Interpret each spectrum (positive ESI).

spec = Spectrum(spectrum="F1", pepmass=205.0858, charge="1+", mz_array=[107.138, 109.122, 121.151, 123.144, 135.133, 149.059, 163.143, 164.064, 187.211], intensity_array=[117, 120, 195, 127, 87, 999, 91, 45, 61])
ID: Ion formula probably C12H13O3+. Observed at 28.3 min.
Peak formulas, by exact mass: m/z 149.059 C9H9O2+

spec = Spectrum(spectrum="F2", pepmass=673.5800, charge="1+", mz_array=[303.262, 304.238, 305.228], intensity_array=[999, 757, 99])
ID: Ion formula probably C45H76NaO2+. What was isolated is the M+2 isotope of that ion. Observed at 28.4 min.

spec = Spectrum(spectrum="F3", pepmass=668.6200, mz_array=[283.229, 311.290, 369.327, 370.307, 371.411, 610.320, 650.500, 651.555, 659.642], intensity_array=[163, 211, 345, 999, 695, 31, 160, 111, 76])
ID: Ion formula probably C41H82NO5+. Observed at 28.3 min.

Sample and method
Acquired on: LTQ Velos ETD
Study design: Cerebrospinal fluid from patients with undiagnosed diseases, their relatives and a reference population of people with no known metabolic disease was analysed by lipidomics and metabolomics. Each patient is compared against the reference population to find outlying metabolites and lipids.
This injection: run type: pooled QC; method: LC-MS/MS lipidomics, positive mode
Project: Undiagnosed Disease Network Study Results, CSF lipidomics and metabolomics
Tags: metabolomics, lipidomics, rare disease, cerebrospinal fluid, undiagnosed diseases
